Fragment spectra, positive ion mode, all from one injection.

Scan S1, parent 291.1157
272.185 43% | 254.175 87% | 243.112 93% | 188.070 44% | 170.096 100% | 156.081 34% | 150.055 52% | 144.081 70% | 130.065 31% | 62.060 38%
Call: Probably not a sample metabolite as such: calcium adduct ion, CaC9H23N4O2S+. It comes off at 148 s.

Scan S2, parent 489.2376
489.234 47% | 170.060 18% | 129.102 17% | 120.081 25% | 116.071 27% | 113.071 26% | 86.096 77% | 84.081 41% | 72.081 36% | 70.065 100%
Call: By mass alone: 116.071 C5H10NO2+, 113.071 C5H9N2O+, 86.096 C5H12N+, 84.081 C5H10N+, 72.081 C4H10N+, 70.065 C4H8N+. Tentative formulas, best first: C21H37N4O7S+, score 0.14. It comes off at 145 s.

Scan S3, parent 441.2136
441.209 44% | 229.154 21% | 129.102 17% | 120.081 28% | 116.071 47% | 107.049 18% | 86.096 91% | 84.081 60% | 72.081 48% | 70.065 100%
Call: By mass alone: 116.071 C5H10NO2+, 86.096 C5H12N+, 84.081 C5H10N+, 72.081 C4H10N+, 70.065 C4H8N+. It comes off at 144 s.

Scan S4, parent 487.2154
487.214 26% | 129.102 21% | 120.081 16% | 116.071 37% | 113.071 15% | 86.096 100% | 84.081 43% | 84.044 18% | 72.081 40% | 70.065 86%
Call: By mass alone: 116.071 C5H10NO2+, 113.071 C5H9N2O+, 86.096 C5H12N+, 84.081 C5H10N+, 84.044 C4H6NO+, 72.081 C4H10N+, 70.065 C4H8N+. It comes off at 144 s.

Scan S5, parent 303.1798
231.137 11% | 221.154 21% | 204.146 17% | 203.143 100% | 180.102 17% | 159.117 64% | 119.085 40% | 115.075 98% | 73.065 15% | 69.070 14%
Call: By mass alone: 159.117 C12H15+, 119.085 C9H11+, 69.070 C5H9+. It comes off at 147 s.

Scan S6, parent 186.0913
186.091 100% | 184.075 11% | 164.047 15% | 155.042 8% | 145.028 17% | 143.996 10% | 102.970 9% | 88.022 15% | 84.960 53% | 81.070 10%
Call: Best ion formula, uncertain: C12H12NO+. This spectrum alone may not be enough to confirm it. It comes off at 144 s.

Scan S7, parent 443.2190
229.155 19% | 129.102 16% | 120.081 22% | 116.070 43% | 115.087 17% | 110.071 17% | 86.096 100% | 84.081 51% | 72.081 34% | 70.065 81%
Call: By mass alone: 116.070 C5H10NO2+, 115.087 C5H11N2O+, 86.096 C5H12N+, 84.081 C5H10N+, 72.081 C4H10N+, 70.065 C4H8N+. It comes off at 146 s.

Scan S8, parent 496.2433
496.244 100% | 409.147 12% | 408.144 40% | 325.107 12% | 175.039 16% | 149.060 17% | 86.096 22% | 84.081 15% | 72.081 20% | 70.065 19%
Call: Best ion formula, uncertain: C27H34N3O6+. It comes off at 145 s.
Possible structures for C27H33N3O6 [M+H]+ (probability): COc1c2ccc(c1OC)Oc1cc(ccc1O)C=CC(=O)NCCCNCCCCNC(=O)C=C2 (9%) | COc1cc2cc(OC)c1C=CC(=O)NCCCCNCCCNC(=O)C=Cc1ccc(O)c(c1)O2 (5%) | COc1cc2ccc1Oc1cc(cc(OC)c1O)C=CC(=O)NCCCCNCCCNC(=O)C=C2 (in silico) (4%) | something else (82%)
Assigned peaks: 70.065 C4H8N+ | 72.081 C4H10N+ | 84.081 C5H10N+ | 86.096 C5H12N+ | 149.060 C9H9O2+ | 175.039 C10H7O3+ | 325.107 C19H17O5+ | 408.144 C23H22NO6+ (loss of C4H12N2) | 496.244 precursor

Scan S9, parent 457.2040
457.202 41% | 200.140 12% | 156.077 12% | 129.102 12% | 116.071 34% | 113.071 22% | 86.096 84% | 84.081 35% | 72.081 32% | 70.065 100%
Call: By mass alone: 116.071 C5H10NO2+, 113.071 C5H9N2O+, 86.096 C5H12N+, 84.081 C5H10N+, 72.081 C4H10N+, 70.065 C4H8N+. Tentative formulas, best first: C18H29N6O8+, score 0.15. It comes off at 145 s.

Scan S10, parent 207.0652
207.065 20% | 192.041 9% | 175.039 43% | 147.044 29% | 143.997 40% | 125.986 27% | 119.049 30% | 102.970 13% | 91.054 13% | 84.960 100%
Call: Tentatively Sinapic acid, COc1cc(C=CC(=O)O)cc(OC)c1O (C11H12O5, [M+H-H2O]+). Much of the strong signal is not assigned to this ion. It comes off at 145 s.

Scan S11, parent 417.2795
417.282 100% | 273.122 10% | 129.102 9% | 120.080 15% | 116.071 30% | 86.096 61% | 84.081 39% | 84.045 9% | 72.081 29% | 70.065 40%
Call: By mass alone: 116.071 C5H10NO2+, 86.096 C5H12N+, 84.081 C5H10N+, 84.045 C4H6NO+, 72.081 C4H10N+, 70.065 C4H8N+. It comes off at 145 s.

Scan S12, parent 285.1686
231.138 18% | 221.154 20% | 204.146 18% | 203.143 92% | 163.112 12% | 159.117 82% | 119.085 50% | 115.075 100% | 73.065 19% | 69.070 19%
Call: Ion C15H25O5+, likely [M+H]+ of C15H24O5; structure open. It comes off at 147 s.
Assigned peaks: 69.070 C5H9+ | 73.065 C4H9O+ | 115.075 C6H11O2+ | 119.085 C9H11+ | 159.117 C12H15+ | 163.112 C11H15O+ | 203.143 C14H19O+ (loss of CH6O4) | 221.154 C14H21O2+ (loss of CH2O2 + H2O) | 231.138 C15H19O2+ (loss of 3 H2O)

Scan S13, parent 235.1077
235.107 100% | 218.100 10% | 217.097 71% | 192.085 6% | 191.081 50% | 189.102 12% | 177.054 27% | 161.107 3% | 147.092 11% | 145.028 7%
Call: Tentatively 4-(2-hydroxyethyl)-6,7-dimethyl-1H-quinoxaline-2,3-dione, Cc1cc2[nH]c(=O)c(=O)n(CCO)c2cc1C (C12H14N2O3, [M+H]+). It comes off at 143 s.
Possible structures for C12H14N2O3 [M+H]+ (probability): 4-(2-hydroxyethyl)-6,7-dimethyl-1H-quinoxaline-2,3-dione, Cc1cc2[nH]c(=O)c(=O)n(CCO)c2cc1C (60%) | 6-methyl-4-morpholin-4-yl-1H-furo[3,4-c]pyridin-3-one, Cc1cc2c(c(N3CCOCC3)n1)C(=O)OC2 (6%) | something else (34%)
Assigned peaks: 145.028 C9H5O2+ (loss of C3H10N2O) | 147.092 C9H11N2+ (loss of C3H4O3) | 161.107 C10H13N2+ (loss of C2H2O3) | 177.054 C10H9O3+ (loss of C2H6N2) | 189.102 C11H13N2O+ (loss of CH2O2) | 191.081 C10H11N2O2+ (loss of C2H4O) | 217.097 C12H13N2O2+ (loss of H2O) | 235.107 precursor

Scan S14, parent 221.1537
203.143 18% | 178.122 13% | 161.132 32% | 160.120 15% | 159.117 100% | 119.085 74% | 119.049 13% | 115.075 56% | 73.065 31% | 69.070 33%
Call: Ion C14H21O2+, likely [M+H]+ of C14H20O2; structure open. It comes off at 148 s.
Assigned peaks: 69.070 C5H9+ | 73.065 C4H9O+ | 115.075 C6H11O2+ | 119.049 C8H7O+ | 119.085 C9H11+ | 159.117 C12H15+ (loss of C2H6O2) | 161.132 C12H17+ (loss of C2H4O2) | 203.143 C14H19O+ (loss of H2O)

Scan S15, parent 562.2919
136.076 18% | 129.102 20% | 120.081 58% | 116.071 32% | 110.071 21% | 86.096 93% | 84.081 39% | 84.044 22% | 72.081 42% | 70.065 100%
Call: By mass alone: 116.071 C5H10NO2+, 86.096 C5H12N+, 84.081 C5H10N+, 84.044 C4H6NO+, 72.081 C4H10N+, 70.065 C4H8N+. Tentative formulas, best first: C30H45NO7P+, score 0.20. It comes off at 148 s.

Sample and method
Sample origin: Mus musculus
Instrument: Q Exactive
Study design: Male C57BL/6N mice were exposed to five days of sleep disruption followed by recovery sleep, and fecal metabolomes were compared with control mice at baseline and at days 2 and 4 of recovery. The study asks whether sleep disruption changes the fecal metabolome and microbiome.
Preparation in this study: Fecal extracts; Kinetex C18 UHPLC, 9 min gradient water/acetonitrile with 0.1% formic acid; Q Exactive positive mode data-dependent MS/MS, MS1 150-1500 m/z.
Material: feces
Strain: C57BL/6N
Method: C18 UHPLC, Q Exactive, positive mode
Data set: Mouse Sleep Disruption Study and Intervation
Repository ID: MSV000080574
